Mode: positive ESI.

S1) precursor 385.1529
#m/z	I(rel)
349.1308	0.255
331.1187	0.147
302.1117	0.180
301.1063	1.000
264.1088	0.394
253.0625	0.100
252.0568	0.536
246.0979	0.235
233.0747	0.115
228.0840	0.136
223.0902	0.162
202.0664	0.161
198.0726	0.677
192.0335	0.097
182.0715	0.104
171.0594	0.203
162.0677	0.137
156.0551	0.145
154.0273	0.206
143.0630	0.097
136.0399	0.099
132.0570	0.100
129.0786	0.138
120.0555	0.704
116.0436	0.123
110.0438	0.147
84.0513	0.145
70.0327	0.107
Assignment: Precursor loses 2 H2O to 349.1308, C8H13NO5 to 182.0715. Low-mass fragments fit 156.0551 C9H6N3+, 120.0555 C6H6N3+. Formula: undetermined. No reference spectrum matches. RT = 50 s

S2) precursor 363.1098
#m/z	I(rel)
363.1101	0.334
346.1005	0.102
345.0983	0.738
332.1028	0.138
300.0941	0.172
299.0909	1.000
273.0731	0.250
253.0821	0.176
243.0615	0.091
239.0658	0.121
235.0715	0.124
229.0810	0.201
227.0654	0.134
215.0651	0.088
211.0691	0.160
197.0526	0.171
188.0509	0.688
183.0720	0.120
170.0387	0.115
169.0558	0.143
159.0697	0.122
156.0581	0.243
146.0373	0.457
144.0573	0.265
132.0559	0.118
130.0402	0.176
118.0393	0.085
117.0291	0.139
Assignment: Ion formula probably C17H17F2N4OS+. (p = 0.57). RT = 53 s.
Fragment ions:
363.1101 precursor
345.0983 C17H15F2N4S+ loss of H2O
299.0909 C13H15F2N3OS+•
243.0615 C15H9F2O+ loss of C2H8N4S
235.0715 C9H13F2N2OS+ loss of C8H4N2
229.0810 C10H14FN2OS+ loss of C7H3FN2
215.0651 C9H12FN2OS+ loss of C8H5FN2
211.0691 C10H12FN2S+ loss of C7H5FN2O
197.0526 C9H7F2N2O+ loss of C8H10N2S
188.0509 C11H7FNO+ loss of C6H10FN3S
170.0387 C6H8N3OS+ loss of C11H9F2N
159.0697 C5H11N4S+
156.0581 C6H10N3S+
146.0373 C4H8N3OS+
144.0573 C5H7FN3O+
118.0393 C6H4N3+

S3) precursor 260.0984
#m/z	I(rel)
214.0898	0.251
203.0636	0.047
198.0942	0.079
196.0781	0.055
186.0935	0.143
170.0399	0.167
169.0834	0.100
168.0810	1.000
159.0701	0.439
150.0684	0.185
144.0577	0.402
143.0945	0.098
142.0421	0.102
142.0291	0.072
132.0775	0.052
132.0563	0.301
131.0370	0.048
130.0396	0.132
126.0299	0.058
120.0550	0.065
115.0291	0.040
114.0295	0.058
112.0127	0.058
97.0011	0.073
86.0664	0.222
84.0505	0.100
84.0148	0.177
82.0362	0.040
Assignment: Low-mass fragments fit 120.0550 C6H6N3+. Formula: undetermined. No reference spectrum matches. RT = 59 s

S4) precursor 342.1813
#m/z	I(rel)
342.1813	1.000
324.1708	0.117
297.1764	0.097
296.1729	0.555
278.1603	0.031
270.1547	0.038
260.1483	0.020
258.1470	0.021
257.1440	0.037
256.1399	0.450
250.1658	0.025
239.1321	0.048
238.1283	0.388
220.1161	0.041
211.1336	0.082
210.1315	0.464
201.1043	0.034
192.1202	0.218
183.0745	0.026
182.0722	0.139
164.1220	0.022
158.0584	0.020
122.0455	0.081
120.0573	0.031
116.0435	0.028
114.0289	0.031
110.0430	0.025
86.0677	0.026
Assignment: Ion formula probably C19H24N3O3+. This ion alone may not settle the call. RT = 134 s

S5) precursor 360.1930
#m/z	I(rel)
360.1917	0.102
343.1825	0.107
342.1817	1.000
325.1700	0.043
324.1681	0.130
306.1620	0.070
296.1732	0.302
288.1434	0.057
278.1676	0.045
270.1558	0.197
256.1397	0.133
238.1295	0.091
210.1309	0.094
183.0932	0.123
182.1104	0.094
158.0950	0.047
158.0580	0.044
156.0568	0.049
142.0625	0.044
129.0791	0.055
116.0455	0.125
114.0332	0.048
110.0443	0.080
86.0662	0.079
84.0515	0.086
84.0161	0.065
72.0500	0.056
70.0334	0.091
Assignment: Likely formula C19H25N3O4 ([M+H]+, ion C19H26N3O4+). (p = 0.83). RT = 136 s.
Fragment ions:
360.1917 precursor
342.1817 C19H24N3O3+ loss of H2O
296.1732 C15H24N2O4+•
116.0455 C3H6N3O2+
110.0443 C2H8NO4+

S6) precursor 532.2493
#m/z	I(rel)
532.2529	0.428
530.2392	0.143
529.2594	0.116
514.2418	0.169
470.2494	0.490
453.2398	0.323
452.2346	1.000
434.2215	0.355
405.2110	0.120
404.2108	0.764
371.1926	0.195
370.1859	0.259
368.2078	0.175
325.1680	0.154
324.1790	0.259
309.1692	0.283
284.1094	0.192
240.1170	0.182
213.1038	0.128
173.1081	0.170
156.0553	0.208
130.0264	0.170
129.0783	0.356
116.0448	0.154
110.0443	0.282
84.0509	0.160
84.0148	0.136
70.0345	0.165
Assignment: Low-mass fragments fit 156.0553 C9H6N3+. Formula: undetermined. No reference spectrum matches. RT = 141 s

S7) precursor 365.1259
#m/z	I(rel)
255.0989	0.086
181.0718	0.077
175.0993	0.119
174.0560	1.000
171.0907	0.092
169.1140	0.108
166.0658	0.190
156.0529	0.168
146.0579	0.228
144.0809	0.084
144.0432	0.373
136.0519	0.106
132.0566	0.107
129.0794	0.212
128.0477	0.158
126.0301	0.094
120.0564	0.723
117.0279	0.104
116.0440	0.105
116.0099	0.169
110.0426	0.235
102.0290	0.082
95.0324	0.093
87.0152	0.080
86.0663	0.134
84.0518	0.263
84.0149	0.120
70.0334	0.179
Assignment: Low-mass fragments fit 171.0907 C11H11N2+, 144.0809 C10H10N+. Formula: undetermined. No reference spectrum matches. RT = 149 s

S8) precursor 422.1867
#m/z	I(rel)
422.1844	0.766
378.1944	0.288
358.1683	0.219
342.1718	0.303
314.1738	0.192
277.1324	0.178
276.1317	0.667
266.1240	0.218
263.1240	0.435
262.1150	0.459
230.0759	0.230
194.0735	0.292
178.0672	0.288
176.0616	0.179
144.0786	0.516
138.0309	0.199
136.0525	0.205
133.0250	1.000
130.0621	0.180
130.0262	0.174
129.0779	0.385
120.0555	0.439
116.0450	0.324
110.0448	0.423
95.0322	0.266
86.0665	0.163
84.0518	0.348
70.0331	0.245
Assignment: Precursor loses CO2 to 378.1944, CH2O2 + H2O to 358.1683. Low-mass fragments fit 120.0555 C6H6N3+. Formula: undetermined. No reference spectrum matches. RT = 156 s

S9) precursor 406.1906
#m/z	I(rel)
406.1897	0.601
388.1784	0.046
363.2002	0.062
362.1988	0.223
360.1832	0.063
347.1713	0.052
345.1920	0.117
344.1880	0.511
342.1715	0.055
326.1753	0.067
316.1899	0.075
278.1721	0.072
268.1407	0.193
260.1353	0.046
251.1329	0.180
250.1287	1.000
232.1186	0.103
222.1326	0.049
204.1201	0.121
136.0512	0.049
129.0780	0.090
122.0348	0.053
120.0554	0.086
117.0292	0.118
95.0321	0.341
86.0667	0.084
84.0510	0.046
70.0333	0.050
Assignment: Precursor loses CO2 to 362.1988. Low-mass fragments fit 122.0348 C5H4N3O+, 120.0554 C6H6N3+. Formula: undetermined. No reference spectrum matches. RT = 158 s

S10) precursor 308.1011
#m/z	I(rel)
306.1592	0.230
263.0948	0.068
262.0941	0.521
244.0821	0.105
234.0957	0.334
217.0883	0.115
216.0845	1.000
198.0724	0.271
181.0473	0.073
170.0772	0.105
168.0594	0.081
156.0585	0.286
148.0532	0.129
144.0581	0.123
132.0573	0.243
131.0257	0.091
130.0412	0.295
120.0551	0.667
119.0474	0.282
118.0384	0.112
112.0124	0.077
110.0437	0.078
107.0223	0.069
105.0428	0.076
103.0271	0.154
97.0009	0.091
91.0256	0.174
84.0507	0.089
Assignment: Precursor loses CH2O2 to 262.0941. Low-mass fragments fit 120.0551 C6H6N3+. Formula: undetermined. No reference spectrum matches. RT = 158 s

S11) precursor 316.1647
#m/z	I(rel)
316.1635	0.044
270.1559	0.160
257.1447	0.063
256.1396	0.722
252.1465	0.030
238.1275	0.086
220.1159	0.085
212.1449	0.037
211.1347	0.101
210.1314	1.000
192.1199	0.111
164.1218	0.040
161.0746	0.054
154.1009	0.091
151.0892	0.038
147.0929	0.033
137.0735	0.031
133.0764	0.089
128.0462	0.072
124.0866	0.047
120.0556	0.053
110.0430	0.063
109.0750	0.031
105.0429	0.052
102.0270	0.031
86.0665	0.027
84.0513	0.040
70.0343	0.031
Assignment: Low-mass fragments fit 133.0764 C8H9N2+, 120.0556 C6H6N3+. Formula: undetermined. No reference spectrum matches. RT = 161 s

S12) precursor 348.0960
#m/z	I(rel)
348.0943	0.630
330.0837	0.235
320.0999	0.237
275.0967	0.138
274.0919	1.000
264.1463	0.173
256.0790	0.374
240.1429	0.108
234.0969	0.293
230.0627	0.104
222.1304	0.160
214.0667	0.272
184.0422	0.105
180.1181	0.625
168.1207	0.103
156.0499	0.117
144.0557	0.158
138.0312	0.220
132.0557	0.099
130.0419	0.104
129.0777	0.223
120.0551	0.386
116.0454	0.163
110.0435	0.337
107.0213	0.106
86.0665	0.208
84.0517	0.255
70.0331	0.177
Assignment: Precursor loses H2O to 330.0837, CO to 320.0999. Low-mass fragments fit 120.0551 C6H6N3+. Formula: undetermined. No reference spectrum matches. RT = 165 s

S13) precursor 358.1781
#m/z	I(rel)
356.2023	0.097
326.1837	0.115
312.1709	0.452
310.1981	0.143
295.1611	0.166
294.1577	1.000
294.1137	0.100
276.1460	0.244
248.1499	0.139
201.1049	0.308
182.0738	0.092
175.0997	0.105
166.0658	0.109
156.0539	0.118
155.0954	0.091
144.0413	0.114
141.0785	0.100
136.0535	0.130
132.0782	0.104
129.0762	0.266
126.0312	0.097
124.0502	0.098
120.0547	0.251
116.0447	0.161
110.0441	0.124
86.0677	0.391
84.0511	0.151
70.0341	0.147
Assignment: Precursor loses CH2O2 to 312.1709. Low-mass fragments fit 124.0502 C5H6N3O+. Formula: undetermined. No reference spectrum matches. RT = 168 s

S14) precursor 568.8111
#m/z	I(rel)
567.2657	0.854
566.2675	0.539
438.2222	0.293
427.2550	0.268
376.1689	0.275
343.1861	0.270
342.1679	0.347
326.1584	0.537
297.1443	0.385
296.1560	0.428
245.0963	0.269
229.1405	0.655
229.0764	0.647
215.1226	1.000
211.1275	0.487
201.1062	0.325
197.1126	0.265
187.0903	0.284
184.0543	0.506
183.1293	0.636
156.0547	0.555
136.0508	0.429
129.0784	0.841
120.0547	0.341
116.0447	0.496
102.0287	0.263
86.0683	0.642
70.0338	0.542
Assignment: Formula: undetermined. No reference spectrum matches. RT = 175 s

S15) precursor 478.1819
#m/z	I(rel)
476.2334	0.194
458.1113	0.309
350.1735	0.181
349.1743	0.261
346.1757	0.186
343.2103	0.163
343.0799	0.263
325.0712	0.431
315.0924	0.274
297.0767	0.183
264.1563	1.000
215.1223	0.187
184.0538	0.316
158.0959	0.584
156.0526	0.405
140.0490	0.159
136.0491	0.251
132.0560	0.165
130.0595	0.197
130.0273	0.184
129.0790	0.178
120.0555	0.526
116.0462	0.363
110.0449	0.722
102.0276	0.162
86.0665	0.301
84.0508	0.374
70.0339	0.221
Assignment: Low-mass fragments fit 158.0959 C11H12N+, 120.0555 C6H6N3+. Formula: undetermined. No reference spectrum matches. RT = 183 s

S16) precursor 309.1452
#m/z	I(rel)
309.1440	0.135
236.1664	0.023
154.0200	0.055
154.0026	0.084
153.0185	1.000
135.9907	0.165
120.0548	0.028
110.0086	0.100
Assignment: Ranked ion formulas (unconfirmed): C15H21N2O5+ (score 0.49, explains 53%). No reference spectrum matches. RT = 185 s

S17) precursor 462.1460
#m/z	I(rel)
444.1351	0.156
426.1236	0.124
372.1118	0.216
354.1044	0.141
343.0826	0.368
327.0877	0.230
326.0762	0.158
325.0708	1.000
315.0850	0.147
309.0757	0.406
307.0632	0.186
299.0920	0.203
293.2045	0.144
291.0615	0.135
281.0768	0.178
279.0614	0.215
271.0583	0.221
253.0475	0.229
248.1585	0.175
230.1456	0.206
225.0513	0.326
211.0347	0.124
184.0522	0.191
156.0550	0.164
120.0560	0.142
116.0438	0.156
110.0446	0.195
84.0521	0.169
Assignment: Precursor loses H2O to 444.1351, 2 H2O to 426.1236. Low-mass fragments fit 156.0550 C9H6N3+. Formula: undetermined. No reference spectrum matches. RT = 192 s

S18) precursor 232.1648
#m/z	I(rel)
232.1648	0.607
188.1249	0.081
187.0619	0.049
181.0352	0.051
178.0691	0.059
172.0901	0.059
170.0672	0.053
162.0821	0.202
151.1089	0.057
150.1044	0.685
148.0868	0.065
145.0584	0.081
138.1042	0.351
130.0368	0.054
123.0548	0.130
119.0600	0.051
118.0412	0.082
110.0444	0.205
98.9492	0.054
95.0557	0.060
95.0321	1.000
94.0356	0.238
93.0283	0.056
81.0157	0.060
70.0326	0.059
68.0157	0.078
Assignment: Formula: undetermined. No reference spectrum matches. RT = 194 s

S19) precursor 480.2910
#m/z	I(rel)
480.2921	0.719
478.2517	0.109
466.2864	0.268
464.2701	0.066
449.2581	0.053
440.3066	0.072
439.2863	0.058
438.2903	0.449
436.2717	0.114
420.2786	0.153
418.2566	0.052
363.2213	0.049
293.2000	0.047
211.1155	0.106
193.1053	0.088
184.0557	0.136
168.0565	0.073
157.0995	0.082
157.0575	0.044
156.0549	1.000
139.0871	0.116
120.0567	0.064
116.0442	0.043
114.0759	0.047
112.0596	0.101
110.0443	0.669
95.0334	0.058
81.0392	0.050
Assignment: Low-mass fragments fit 156.0549 C9H6N3+, 139.0871 C7H11N2O+. Ranked ion formulas (unconfirmed): C25H42N3O4S+ (score 0.12, explains 80%). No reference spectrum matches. RT = 199 s

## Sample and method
Study organism: Several mushrooms species
Mass spectrometer: impact HD
Material: mushroom fruiting body tissue
Extract: methanol
Setting: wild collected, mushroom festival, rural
Dataset: Mount Pisgah Mushrooms 2019 Samples
